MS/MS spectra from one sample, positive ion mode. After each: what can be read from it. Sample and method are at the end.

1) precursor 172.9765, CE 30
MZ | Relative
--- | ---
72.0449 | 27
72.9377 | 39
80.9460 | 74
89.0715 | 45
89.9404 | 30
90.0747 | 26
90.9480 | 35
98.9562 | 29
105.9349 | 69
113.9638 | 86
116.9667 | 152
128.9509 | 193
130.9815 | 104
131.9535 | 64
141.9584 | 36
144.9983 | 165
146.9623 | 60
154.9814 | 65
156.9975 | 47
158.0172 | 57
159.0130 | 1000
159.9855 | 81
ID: Reads as inorganic or metal-containing ion. Estimated probability 0.80. Retention 1472 s.

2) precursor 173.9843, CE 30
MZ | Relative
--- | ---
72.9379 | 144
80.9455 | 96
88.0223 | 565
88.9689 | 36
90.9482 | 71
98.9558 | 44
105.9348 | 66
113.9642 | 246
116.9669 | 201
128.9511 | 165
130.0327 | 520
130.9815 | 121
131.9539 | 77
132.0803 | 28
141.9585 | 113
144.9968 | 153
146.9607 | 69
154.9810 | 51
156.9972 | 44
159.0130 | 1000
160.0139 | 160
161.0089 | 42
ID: Reads as inorganic or metal-containing ion. This scan alone may not settle the call. Estimated probability 0.78. Retention 1472 s.

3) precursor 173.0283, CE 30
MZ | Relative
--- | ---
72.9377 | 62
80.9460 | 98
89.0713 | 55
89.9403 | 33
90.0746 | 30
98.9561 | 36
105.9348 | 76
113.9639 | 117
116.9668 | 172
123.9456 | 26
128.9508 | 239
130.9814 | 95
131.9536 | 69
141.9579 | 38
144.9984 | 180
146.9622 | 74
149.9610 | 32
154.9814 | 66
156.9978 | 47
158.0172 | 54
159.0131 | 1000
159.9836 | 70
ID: Reads as inorganic or metal-containing ion. Estimated probability 0.80. Retention 1473 s.

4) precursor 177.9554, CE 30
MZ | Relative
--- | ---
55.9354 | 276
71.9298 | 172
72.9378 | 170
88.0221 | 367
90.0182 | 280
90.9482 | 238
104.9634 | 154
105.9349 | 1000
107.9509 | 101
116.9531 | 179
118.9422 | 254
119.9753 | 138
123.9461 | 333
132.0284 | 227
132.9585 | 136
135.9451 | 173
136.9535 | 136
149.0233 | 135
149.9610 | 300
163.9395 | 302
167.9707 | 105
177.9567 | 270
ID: Reads as inorganic or metal-containing ion. Estimated probability 0.80. Retention 1473 s.

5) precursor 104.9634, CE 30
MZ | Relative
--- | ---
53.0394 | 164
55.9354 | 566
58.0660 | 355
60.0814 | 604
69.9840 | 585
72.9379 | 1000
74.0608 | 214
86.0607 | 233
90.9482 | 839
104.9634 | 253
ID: Reads as iron adduct ion (FeCH5O2+). Estimated probability 0.97. Retention 1474 s.

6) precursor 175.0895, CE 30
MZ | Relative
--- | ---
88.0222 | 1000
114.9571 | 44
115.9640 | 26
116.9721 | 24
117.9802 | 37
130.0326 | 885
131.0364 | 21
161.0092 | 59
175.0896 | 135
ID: Ion C7H15N2OS+, likely [M+H]+ of C7H14N2OS; structure open. Estimated probability 0.89. Retention 1474 s.
Annotated peaks: 88.0222 = C3H6NS+ (C4H9NO lost); 130.0326 = C5H8NOS+ (C2H7N lost); 175.0896 = C7H15N2OS+ (precursor)
Ranked candidates for C7H14N2OS [M+H]+: N,N-dimethylmorpholine-4-carbothioamide, CN(C)C(=S)N1CCOCC1 (36%); other (64%)

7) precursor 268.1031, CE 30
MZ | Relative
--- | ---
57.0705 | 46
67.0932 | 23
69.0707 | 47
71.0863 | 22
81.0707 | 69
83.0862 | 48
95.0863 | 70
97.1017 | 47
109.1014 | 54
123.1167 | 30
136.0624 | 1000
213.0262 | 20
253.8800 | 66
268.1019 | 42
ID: [M+H]+ of C10H13N5O4; best candidate, uncertain: Adenosine, Nc1ncnc2c1ncn2C1OC(CO)C(O)C1O. Class: Purine nucleosides. Estimated probability 0.54. Retention 1475 s.
Annotated peaks: 57.0705 = C4H9+; 69.0707 = C5H9+ (C5H5N5O4 lost); 81.0707 = C6H9+ (C4H5N5O4 lost); 83.0862 = C6H11+ (C4H3N5O4 lost); 95.0863 = C7H11+ (C3H3N5O4 lost); 97.1017 = C7H13+ (C3HN5O4 lost); 136.0624 = C5H6N5+ (C5H8O4 lost); 268.1019 = C10H14N5O4+ (precursor)
Ranked candidates for C10H13N5O4 [M+H]+: Adenosine, Nc1ncnc2c1ncn2C1OC(CO)C(O)C1O (54%); other (46%)

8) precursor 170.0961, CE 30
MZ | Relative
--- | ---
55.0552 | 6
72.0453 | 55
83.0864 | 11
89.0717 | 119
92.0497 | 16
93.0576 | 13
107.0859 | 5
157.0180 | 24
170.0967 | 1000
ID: The ion is C12H12N+. Retention 1475 s.

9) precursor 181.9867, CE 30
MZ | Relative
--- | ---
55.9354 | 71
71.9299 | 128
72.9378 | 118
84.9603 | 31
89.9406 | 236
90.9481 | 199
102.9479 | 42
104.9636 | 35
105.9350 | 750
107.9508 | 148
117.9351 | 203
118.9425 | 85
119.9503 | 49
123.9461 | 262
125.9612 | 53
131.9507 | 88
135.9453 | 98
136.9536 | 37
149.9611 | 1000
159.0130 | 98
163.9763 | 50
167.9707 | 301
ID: Reads as inorganic or metal-containing ion. Estimated probability 0.80. Retention 1475 s.

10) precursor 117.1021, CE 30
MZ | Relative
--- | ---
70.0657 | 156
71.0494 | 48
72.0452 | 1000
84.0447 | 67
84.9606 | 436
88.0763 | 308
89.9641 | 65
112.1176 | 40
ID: Ion C5H13N2O+, likely [M+H]+ of C5H12N2O; structure open. Estimated probability 0.90. The spectrum may be mixed. Retention 1475 s.
Annotated peaks: 70.0657 = C4H8N+ (CH5NO lost); 71.0494 = C4H7O+ (CH6N2 lost); 72.0452 = C3H6NO+ (C2H7N lost); 88.0763 = C4H10NO+ (CH3N lost)
Ranked candidates for C5H12N2O [M+H]+: Tetramethylurea, CN(C)C(=O)N(C)C (53%); 3-amino-N,N-dimethylpropanamide, CN(C)C(=O)CCN (3%); other (44%)

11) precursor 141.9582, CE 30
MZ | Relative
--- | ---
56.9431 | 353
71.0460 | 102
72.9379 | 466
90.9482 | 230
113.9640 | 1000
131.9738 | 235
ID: Reads as inorganic or metal-containing ion. Estimated probability 0.80. Retention 1475 s.

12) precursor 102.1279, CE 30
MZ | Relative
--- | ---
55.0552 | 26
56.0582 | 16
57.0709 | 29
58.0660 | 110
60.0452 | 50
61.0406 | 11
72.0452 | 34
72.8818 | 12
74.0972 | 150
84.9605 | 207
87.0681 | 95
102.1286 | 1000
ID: Tentative composition C6H16N+. Retention 1476 s.

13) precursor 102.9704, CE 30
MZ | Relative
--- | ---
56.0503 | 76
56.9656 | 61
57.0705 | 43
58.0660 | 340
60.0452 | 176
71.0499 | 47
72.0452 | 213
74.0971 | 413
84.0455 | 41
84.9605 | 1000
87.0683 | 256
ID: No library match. No formula scored well. Neutral losses: H2O to 84.9605. Retention 1476 s.

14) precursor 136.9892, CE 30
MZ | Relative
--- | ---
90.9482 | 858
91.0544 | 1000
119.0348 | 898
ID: Reads as inorganic or metal-containing ion. This scan alone may not settle the call. Estimated probability 0.78. Retention 1476 s.

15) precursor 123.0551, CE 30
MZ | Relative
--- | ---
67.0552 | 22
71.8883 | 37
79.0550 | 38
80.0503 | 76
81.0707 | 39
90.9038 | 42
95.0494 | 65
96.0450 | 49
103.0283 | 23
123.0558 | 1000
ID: [M+H]+ of C6H6N2O; best candidate, uncertain: Nicotinamide, NC(=O)c1cccnc1. Retention 1476 s.

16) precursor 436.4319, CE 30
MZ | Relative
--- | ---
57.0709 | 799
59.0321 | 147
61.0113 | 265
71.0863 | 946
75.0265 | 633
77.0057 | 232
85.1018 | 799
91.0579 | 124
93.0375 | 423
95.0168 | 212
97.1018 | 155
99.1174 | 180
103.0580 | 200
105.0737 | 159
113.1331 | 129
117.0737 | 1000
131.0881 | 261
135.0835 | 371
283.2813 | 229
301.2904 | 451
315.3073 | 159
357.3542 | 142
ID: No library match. No formula scored well. Fragments with one fitting formula: 113.1331 C8H17+, 99.1174 C7H15+, 97.1018 C7H13+, 85.1018 C6H13+, 71.0863 C5H11+. Retention 1476 s.

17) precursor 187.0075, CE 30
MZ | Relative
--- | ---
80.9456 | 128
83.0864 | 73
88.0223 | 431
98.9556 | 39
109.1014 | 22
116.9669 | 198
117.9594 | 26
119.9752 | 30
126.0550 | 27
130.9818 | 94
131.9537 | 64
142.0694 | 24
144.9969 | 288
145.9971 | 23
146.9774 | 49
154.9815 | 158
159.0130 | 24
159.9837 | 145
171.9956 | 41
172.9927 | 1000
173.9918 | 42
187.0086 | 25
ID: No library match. No formula scored well. Neutral losses: CH4O to 154.9815, C2H2O to 144.9969. Retention 1477 s.

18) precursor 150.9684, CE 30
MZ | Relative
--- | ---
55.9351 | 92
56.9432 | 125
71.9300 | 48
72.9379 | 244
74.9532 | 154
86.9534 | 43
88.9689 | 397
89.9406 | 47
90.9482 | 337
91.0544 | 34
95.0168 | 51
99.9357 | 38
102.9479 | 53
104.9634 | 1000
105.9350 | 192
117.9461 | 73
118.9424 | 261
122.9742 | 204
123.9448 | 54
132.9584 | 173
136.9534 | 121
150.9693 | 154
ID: Reads as inorganic or metal-containing ion. Estimated probability 0.80. Retention 1477 s.

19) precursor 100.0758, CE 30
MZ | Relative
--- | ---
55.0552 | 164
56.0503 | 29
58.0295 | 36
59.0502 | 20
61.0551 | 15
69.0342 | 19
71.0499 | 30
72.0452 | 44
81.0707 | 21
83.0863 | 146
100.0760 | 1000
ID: Tentative composition C5H10NO+. Estimated probability 0.85. Retention 1477 s.
Annotated peaks: 55.0552 = C4H7+ (CH3NO lost); 56.0503 = C3H6N+ (C2H4O lost); 58.0295 = C2H4NO+ (C3H6 lost); 59.0502 = C3H7O+ (C2H3N lost); 69.0342 = C4H5O+ (CH5N lost); 71.0499 = C4H7O+ (CH3N lost); 72.0452 = C3H6NO+ (C2H4 lost); 100.0760 = C5H10NO+ (precursor)

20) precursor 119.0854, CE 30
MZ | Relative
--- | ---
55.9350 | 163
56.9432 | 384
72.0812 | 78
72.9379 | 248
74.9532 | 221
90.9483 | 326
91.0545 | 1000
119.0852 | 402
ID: The ion is C9H11+. Possibly formed in the source. The spectrum may be mixed. Retention 1477 s.

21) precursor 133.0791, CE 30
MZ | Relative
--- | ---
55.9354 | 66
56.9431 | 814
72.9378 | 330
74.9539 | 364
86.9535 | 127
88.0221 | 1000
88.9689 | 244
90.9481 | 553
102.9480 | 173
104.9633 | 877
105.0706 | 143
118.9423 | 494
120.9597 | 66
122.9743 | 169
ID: Reads as inorganic or metal-containing ion. Estimated probability 0.80. The spectrum may be mixed. Retention 1477 s.

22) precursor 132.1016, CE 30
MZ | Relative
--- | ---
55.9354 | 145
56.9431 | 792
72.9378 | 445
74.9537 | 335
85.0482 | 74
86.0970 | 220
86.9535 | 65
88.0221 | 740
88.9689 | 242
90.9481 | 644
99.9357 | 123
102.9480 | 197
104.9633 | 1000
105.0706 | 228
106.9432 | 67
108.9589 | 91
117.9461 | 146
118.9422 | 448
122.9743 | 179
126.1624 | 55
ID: The ion is C6H14NO2+. Some main peaks are unassigned, so the spectrum may be mixed. Retention 1477 s.

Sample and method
Species: Homo sapiens
Instrument: Agilent 6545 QTOF
Strain: MDA-MB-231
Genotype: KDM2B knockdown (shKDM2B)
Material: breast cancer cells
Extract: 80% methanol
Sample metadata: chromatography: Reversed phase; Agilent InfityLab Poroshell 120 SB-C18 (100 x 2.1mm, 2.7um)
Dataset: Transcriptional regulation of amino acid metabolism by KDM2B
